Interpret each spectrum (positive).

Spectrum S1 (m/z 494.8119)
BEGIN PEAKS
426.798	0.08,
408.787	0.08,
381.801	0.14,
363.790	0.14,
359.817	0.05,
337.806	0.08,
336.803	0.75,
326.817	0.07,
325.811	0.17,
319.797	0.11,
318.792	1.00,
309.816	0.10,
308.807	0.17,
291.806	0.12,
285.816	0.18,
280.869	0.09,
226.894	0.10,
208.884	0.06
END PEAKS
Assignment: Reads as inorganic or metal-containing ion. Confidence 0.80. tR 9.8 min.

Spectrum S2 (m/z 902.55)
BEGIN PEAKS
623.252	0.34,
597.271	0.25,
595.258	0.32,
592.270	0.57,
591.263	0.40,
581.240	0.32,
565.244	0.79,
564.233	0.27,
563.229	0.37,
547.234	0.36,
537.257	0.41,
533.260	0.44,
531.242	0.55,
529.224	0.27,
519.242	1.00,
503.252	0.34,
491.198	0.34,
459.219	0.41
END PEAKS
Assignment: Not annotated. tR 9.8 min.

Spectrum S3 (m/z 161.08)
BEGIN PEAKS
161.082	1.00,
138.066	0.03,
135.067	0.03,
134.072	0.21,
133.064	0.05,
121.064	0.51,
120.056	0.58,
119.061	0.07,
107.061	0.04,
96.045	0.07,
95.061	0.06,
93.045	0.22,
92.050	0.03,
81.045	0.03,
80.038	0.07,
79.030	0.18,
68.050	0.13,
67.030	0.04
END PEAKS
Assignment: Small ions: 107.061 C6H7N2+, 96.045 C5H6NO+, 95.061 C5H7N2+, 93.045 C5H5N2+, 92.050 C6H6N+, 81.045 C4H5N2+, 79.030 C4H3N2+, 68.050 C4H6N+, 67.030 C3H3N2+. tR 9.8 min.

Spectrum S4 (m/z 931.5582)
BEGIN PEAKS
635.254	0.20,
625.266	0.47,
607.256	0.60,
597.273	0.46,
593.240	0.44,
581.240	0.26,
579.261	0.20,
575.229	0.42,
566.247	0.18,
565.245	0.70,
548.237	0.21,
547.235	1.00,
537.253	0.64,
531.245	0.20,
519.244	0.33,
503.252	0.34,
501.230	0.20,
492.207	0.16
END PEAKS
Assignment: Unknown. tR 9.8 min.

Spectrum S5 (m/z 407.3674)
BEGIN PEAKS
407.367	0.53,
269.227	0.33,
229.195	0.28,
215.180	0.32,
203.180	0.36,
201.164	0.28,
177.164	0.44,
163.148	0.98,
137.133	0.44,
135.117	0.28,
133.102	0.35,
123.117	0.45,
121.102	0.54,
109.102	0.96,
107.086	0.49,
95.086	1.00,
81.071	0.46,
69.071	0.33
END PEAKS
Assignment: Small ions: 163.148 C12H19+, 137.133 C10H17+, 109.102 C8H13+, 107.086 C8H11+, 95.086 C7H11+, 81.071 C6H9+, 69.071 C5H9+. tR 9.8 min.

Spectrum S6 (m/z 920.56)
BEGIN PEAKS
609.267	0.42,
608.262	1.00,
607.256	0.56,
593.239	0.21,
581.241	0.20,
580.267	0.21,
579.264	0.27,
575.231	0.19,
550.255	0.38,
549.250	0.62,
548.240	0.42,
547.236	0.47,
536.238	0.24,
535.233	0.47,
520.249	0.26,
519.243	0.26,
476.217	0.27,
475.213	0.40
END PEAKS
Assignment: Likely formula C55H74N4O8 ([M+H]+, ion C55H75N4O8+). What was isolated is the M+1 isotope of that ion. Confidence 0.73. tR 9.8 min.

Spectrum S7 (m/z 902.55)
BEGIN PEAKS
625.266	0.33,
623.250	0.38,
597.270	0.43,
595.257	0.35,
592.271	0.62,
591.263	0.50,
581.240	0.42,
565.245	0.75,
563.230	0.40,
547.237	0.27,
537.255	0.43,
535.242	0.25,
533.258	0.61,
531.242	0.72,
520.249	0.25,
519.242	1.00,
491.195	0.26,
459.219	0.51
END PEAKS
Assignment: Best ion formula, uncertain: C55H73N4O7+. What was isolated is the M+1 isotope of that ion. Confidence 0.60. tR 9.8 min.

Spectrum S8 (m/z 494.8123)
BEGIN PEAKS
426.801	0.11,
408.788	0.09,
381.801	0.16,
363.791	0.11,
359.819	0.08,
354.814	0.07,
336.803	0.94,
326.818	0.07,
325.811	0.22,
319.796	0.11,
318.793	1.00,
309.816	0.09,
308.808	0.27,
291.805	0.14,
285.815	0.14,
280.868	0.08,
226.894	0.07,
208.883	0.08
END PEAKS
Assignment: Reads as inorganic or metal-containing ion. Confidence 0.80. tR 9.9 min.

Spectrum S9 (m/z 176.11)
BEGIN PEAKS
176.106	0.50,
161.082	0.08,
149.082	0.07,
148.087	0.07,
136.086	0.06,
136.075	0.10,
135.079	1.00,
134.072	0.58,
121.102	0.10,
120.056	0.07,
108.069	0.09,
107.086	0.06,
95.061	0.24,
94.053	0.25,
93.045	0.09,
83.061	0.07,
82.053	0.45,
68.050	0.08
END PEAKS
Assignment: No confident match or formula. tR 9.9 min.

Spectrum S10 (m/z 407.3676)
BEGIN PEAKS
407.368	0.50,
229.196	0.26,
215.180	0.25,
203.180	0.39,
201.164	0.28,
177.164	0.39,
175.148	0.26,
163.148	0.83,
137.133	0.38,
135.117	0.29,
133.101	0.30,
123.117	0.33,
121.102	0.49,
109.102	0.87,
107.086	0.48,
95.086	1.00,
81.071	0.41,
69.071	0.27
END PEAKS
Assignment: Small ions: 163.148 C12H19+, 137.133 C10H17+, 109.102 C8H13+, 107.086 C8H11+, 95.086 C7H11+, 81.071 C6H9+, 69.071 C5H9+. tR 9.9 min.

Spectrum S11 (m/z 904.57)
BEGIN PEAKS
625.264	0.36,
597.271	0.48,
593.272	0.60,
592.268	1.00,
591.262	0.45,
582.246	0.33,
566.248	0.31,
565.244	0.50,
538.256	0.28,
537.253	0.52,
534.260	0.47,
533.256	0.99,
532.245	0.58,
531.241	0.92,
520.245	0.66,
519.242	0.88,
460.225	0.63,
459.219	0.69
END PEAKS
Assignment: Likely formula C55H74N4O7 ([M+H]+, ion C55H75N4O7+). Class: Tetrapyrroles and derivatives. What was isolated is the M+1 isotope of that ion. Confidence 0.78. tR 9.9 min.

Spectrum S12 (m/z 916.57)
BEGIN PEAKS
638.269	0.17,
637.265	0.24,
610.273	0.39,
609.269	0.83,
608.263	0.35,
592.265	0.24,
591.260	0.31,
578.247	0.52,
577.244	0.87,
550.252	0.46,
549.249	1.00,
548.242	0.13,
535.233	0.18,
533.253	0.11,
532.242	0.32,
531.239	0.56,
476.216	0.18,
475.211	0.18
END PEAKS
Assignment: Not annotated. tR 9.9 min.

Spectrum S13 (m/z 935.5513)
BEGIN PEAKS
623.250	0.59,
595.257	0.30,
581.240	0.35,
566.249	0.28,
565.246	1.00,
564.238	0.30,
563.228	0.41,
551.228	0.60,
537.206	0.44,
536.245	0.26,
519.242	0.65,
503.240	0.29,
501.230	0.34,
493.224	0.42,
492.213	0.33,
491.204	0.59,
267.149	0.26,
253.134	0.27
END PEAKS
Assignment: Unknown. tR 9.9 min.

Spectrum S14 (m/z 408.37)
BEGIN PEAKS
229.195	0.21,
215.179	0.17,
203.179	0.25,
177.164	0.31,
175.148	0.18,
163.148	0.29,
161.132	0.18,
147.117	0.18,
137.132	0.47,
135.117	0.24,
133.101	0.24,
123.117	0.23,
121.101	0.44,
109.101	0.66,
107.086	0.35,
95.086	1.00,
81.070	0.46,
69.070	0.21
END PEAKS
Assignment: Best ion formula, uncertain: C30H47+. What was isolated is the M+1 isotope of that ion. Confidence 0.68. tR 9.9 min.

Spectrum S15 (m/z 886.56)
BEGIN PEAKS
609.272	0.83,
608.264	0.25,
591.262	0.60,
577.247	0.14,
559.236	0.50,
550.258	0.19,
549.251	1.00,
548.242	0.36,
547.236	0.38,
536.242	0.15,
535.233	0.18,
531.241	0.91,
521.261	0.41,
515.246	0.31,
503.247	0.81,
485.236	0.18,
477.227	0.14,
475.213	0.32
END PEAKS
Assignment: Best ion formula, uncertain: C55H73N4O6+. What was isolated is the M+1 isotope of that ion. Confidence 0.51. tR 9.9 min.

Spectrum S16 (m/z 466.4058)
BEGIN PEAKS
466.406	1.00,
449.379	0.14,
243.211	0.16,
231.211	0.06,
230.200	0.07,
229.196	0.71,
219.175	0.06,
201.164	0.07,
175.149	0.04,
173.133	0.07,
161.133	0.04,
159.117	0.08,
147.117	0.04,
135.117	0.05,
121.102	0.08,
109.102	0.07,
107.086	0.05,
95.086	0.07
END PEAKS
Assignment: Small ions: 173.133 C13H17+, 109.102 C8H13+, 107.086 C8H11+, 95.086 C7H11+. tR 9.9 min.

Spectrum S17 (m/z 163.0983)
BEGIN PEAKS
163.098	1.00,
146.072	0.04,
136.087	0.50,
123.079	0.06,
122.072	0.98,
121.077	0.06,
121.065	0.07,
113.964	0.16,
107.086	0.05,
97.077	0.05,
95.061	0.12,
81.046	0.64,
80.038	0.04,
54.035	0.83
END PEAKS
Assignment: Small ions: 136.087 C7H10N3+, 121.077 C7H9N2+, 107.086 C8H11+, 95.061 C5H7N2+, 81.046 C4H5N2+. tR 9.9 min.

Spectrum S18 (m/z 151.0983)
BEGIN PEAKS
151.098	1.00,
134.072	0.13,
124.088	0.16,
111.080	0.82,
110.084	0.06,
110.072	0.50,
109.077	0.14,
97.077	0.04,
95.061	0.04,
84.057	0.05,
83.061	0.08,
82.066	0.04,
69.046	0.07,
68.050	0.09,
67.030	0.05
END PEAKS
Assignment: Small ions: 109.077 C6H9N2+, 82.066 C5H8N+. tR 9.9 min.

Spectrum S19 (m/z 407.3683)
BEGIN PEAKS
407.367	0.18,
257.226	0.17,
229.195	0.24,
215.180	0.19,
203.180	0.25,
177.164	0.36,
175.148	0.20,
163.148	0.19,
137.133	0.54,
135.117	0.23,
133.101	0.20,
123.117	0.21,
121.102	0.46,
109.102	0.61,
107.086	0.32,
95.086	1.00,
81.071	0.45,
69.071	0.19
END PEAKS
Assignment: Small ions: 163.148 C12H19+, 137.133 C10H17+, 109.102 C8H13+, 107.086 C8H11+, 95.086 C7H11+, 81.071 C6H9+, 69.071 C5H9+. tR 9.9 min.

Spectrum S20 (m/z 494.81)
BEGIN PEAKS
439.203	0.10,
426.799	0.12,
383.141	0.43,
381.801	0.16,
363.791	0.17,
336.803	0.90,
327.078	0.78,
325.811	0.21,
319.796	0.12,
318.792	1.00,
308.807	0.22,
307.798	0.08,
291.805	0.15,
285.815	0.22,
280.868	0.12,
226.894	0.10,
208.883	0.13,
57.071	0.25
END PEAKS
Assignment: Reads as inorganic or metal-containing ion. Confidence 0.80. tR 9.9 min.

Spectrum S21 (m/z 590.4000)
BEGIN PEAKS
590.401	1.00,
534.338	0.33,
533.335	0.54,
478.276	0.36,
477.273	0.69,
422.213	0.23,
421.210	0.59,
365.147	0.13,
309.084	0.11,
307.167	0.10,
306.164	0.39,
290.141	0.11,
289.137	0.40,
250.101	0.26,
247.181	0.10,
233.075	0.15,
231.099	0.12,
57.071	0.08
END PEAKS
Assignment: [M+H]+ of C33H56N4OS2; best candidate, uncertain: CCCCCCCCSc1nc(Nc2cc(C(C)(C)C)c(O)c(C(C)(C)C)c2)nc(SCCCCCCCC)n1. Class: Thioethers. What was isolated is the M+1 isotope of that ion. Confidence 0.65. tR 10.0 min.

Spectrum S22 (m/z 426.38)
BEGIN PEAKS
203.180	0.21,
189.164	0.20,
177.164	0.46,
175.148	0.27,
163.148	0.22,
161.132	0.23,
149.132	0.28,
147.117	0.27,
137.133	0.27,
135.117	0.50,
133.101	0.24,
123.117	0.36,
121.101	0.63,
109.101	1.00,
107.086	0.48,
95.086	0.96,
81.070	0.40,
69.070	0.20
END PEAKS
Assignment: Small ions: 163.148 C12H19+, 137.133 C10H17+, 109.101 C8H13+, 107.086 C8H11+, 95.086 C7H11+, 81.070 C6H9+, 69.070 C5H9+. tR 10.0 min.

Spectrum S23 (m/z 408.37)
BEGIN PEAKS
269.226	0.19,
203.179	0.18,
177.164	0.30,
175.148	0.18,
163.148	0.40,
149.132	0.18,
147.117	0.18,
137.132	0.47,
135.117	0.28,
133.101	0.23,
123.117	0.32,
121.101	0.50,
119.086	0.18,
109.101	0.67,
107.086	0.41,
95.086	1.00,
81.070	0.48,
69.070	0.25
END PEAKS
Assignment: Small ions: 163.148 C12H19+, 137.132 C10H17+, 119.086 C9H11+, 109.101 C8H13+, 107.086 C8H11+, 95.086 C7H11+, 81.070 C6H9+, 69.070 C5H9+. tR 10.0 min.

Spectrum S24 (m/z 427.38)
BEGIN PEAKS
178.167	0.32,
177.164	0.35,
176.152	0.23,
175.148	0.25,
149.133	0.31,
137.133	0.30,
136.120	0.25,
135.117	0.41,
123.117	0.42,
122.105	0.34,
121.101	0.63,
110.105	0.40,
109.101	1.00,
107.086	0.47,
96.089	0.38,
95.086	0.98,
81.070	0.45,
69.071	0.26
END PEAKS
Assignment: Small ions: 137.133 C10H17+, 109.101 C8H13+, 107.086 C8H11+, 95.086 C7H11+, 81.070 C6H9+, 69.071 C5H9+. tR 10.0 min.

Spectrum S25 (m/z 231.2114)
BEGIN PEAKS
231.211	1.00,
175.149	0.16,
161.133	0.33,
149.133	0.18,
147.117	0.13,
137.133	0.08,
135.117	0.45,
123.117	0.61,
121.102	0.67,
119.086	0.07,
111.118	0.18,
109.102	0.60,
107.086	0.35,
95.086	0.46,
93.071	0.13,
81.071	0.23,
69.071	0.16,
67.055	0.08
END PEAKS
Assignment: Small ions: 137.133 C10H17+, 119.086 C9H11+, 111.118 C8H15+, 109.102 C8H13+, 107.086 C8H11+, 95.086 C7H11+, 93.071 C7H9+, 81.071 C6H9+, 69.071 C5H9+, 67.055 C5H7+. tR 10.0 min.

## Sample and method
Sample origin: Euphorbiaceae
MS platform: Q-Exactive Plus
Study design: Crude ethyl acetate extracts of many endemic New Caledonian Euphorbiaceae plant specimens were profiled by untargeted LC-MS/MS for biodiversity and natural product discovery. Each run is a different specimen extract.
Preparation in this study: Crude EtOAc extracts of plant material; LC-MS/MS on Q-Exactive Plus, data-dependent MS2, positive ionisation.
Setting: New Caledonia
Method: Q-Exactive Plus, ddMS2, positive mode
Material: plant crude extract
Extract: ethyl acetate
Dataset: New Caledonian Euphorbiaceae part2
